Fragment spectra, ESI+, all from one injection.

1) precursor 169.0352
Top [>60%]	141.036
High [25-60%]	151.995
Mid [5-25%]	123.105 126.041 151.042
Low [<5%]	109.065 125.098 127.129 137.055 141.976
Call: Ion formula C5H5N4O3+; adduct and structure open. This scan alone may not settle the call. Much of the strong signal is not assigned to this ion. RT = 3.3 min

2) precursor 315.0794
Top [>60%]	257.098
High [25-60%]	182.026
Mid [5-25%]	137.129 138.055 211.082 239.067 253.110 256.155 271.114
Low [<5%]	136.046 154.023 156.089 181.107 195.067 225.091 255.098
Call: Tentative composition C10H16N2NaO8+. This scan alone may not settle the call. Much of the strong signal is not assigned to this ion. RT = 3.3 min

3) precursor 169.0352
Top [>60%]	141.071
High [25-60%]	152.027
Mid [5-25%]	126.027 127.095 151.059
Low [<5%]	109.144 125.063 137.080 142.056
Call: Ion formula C5H5N4O3+; adduct and structure open. This scan alone may not settle the call. Much of the strong signal is not assigned to this ion. RT = 3.3 min

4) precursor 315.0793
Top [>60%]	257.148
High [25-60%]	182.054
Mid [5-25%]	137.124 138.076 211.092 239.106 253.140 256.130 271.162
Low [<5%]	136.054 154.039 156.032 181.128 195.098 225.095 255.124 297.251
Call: Ion formula C10H16N2NaO8+; adduct and structure open. This scan alone may not settle the call. Much of the strong signal is not assigned to this ion. RT = 3.3 min

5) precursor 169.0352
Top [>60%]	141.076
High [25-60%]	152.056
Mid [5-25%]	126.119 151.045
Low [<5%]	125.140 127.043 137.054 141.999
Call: Ion formula C5H5N4O3+; adduct and structure open. This scan alone may not settle the call. Much of the strong signal is not assigned to this ion. RT = 3.3 min

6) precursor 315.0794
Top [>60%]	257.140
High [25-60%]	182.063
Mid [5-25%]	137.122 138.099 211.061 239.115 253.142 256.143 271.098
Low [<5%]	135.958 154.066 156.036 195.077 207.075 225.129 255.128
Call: Ion formula C10H16N2NaO8+; adduct and structure open. This scan alone may not settle the call. Much of the strong signal is not assigned to this ion. RT = 3.3 min

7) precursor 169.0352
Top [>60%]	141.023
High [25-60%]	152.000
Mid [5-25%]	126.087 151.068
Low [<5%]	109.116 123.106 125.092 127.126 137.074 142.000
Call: Tentative composition C5H5N4O3+. This scan alone may not settle the call. Much of the strong signal is not assigned to this ion. RT = 3.3 min

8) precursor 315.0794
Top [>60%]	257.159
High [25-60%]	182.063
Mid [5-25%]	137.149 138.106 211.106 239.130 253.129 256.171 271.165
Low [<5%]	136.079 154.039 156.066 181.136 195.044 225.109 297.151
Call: Ion formula C10H16N2NaO8+; adduct and structure open. This scan alone may not settle the call. Much of the strong signal is not assigned to this ion. RT = 3.3 min

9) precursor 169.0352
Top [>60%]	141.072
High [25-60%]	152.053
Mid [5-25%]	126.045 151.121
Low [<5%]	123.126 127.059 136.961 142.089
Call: Tentative composition C5H5N4O3+. This scan alone may not settle the call. Much of the strong signal is not assigned to this ion. RT = 3.4 min

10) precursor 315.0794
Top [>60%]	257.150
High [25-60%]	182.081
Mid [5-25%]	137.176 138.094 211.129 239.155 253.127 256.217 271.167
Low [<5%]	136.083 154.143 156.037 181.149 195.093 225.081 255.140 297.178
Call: Tentative composition C10H16N2NaO8+. This scan alone may not settle the call. Much of the strong signal is not assigned to this ion. RT = 3.4 min

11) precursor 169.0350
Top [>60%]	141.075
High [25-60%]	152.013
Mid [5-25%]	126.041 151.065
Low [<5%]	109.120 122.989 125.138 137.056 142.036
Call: Ion formula C5H5N4O3+; adduct and structure open. This scan alone may not settle the call. Much of the strong signal is not assigned to this ion. RT = 3.4 min

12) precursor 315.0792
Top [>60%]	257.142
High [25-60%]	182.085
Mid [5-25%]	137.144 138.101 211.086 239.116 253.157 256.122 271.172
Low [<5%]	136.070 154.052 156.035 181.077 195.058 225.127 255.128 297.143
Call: Tentative composition C10H16N2NaO8+. This scan alone may not settle the call. Much of the strong signal is not assigned to this ion. RT = 3.4 min

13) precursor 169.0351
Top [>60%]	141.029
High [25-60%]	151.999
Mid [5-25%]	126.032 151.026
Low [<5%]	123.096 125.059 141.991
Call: Tentative composition C5H5N4O3+. This scan alone may not settle the call. RT = 3.4 min

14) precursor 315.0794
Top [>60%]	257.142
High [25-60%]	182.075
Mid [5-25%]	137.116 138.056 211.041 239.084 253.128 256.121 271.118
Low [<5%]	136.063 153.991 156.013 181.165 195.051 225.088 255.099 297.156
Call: Tentative composition C10H16N2NaO8+. This scan alone may not settle the call. Much of the strong signal is not assigned to this ion. RT = 3.4 min

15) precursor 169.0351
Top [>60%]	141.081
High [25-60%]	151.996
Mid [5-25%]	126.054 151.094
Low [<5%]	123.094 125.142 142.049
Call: Ion formula C5H5N4O3+; adduct and structure open. This scan alone may not settle the call. Much of the strong signal is not assigned to this ion. RT = 3.4 min

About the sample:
Species: Homo sapiens
MS platform: LTQ Orbitrap Velos (Thermo Scientific)
Preparation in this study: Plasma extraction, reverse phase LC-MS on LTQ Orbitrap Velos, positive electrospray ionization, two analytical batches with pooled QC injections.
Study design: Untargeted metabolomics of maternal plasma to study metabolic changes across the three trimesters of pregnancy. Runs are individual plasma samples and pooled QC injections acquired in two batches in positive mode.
Material: maternal plasma
Title: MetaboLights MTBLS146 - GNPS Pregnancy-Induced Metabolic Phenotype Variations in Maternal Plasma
